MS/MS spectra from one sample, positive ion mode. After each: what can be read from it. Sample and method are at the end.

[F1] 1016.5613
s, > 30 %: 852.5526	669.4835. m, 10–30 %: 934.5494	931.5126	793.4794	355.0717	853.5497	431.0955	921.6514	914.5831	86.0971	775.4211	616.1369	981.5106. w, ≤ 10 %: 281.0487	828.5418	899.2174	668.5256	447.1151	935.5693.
Mass differences fit H2O + NH3 to 981.5106. Small ions: 86.0971 C5H12N+. Eluted at 6.0 min.

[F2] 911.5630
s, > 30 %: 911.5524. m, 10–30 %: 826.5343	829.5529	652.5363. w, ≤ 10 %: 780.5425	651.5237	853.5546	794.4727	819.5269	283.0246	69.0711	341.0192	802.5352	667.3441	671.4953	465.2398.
A weak lead: PI 38:3, C47H85O13P, [M+Na]+. This ion alone may not settle the call. Eluted at 6.0 min.

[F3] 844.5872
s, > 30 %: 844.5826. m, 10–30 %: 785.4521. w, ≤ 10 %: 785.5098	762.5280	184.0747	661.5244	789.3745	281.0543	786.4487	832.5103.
Ion formula C47H84NNaO8P+; adduct and structure open. This ion alone may not settle the call. Eluted at 6.1 min.

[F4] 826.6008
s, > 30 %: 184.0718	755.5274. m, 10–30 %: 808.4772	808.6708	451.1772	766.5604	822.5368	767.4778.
Tentative composition C46H85NO9P+. Eluted at 6.3 min.

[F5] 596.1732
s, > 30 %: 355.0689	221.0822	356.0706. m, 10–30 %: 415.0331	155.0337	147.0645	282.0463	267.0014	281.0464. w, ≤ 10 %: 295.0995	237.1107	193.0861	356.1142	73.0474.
Reads as siloxane background ion. Eluted at 6.4 min.

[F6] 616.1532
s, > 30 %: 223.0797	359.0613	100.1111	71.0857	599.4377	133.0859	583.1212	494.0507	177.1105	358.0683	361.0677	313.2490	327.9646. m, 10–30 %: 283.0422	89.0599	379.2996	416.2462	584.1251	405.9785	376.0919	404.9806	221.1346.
Small ions: 100.1111 C6H14N+, 89.0599 C4H9O2+, 71.0857 C5H11+. Eluted at 6.5 min.

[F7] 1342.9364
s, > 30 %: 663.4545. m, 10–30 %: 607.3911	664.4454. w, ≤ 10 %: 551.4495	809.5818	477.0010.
Tentative composition C84H130NO8P2+. This ion alone may not settle the call. Some main peaks are unassigned, so the spectrum may be mixed. Eluted at 6.6 min.

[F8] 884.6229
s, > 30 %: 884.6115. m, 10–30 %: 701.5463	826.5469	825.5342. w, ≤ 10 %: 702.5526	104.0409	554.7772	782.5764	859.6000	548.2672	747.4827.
Tentative composition C50H88NNaO8P+. Eluted at 6.6 min.
Assigned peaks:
825.5342 C47H79NaO8P+ (C3H9N lost)
826.5469 C47H80NaO8P+•
859.6000 C48H87NNaO8P+•
884.6115 precursor

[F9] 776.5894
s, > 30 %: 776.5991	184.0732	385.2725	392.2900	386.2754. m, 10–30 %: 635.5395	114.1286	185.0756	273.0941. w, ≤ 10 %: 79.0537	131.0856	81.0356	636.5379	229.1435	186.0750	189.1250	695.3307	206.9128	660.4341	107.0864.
Small ions: 131.0856 C10H11+, 114.1286 C7H16N+, 79.0537 C6H7+. Eluted at 6.7 min.

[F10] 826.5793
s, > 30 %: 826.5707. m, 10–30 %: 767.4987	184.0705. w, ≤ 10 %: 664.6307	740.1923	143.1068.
A weak lead: PC 36:1, C44H86NO8P, [M+K]+. This ion alone may not settle the call. Eluted at 6.8 min.
Assigned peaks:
143.1068 C8H15O2+
767.4987 C41H77KO8P+ (C3H9N lost)
826.5707 precursor

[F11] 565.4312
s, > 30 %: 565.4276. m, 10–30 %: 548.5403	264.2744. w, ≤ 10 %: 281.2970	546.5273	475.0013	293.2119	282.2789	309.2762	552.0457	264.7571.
Tentative composition C32H62NaO4S+. This ion alone may not settle the call. Eluted at 6.8 min.

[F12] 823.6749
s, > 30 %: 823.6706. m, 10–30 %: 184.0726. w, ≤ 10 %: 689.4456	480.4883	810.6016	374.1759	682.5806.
C48H92N2O6P+; most likely C48H91N2O6P as [M+H]+. No structure assigned. Eluted at 6.9 min.
Assigned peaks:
184.0726 C5H15NO4P+
823.6706 precursor

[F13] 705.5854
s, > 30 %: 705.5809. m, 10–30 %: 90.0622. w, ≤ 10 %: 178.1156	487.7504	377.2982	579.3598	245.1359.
Tentative composition C42H82KO5+. This ion alone may not settle the call. Eluted at 7.1 min.

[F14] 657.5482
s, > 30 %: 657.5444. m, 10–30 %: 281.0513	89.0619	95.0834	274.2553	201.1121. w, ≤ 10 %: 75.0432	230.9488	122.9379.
Ion formula C40H74NaO5+; adduct and structure open. This ion alone may not settle the call. Eluted at 7.1 min.

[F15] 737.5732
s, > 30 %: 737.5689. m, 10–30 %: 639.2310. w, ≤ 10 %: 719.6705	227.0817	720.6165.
Tentative composition C42H82NaO6S+. This ion alone may not settle the call. Eluted at 7.4 min.

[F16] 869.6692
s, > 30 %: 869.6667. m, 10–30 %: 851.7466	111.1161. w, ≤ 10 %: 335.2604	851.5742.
Tentative composition C50H94O9P+. Eluted at 7.5 min.

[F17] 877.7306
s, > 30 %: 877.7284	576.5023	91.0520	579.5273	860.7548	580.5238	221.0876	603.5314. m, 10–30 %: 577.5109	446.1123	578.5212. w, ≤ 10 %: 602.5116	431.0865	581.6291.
Tentative composition C57H97O6+. A better scan would help confirm this. Eluted at 7.9 min.

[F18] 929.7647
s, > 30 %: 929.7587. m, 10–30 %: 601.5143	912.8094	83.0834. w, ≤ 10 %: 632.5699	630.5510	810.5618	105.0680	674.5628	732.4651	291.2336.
Tentative composition C61H101O6+. Eluted at 7.9 min.

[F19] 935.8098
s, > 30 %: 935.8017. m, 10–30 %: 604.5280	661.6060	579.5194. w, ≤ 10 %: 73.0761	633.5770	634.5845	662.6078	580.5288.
Tentative composition C61H107O6+. A better scan would help confirm this. Eluted at 8.1 min.

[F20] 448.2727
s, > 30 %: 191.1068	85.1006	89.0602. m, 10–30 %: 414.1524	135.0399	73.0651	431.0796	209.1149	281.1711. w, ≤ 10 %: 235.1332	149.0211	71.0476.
Small ions: 89.0602 C4H9O2+, 85.1006 C6H13+, 73.0651 C4H9O+. Eluted at 9.1 min.

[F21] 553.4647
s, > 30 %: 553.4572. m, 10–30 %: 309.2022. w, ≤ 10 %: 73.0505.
Ion formula C35H62NaO3+; adduct and structure open. This ion alone may not settle the call. Eluted at 9.3 min.

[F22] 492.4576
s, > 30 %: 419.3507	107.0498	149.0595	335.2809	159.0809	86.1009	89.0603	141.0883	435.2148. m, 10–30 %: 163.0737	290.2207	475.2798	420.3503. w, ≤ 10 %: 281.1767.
Candidate ion formulas, none certain: C30H58N3O2+ (61% of fragment height). Small ions: 107.0498 C7H7O+, 89.0603 C4H9O2+. Eluted at 9.3 min.

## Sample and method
Acquired on: 6560 Q-TOF LC/MS
Study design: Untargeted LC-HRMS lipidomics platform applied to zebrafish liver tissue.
Run type: pooled QC
Dataset: Lipidomics of zebrafish liver tissues
Tags: lipidomics
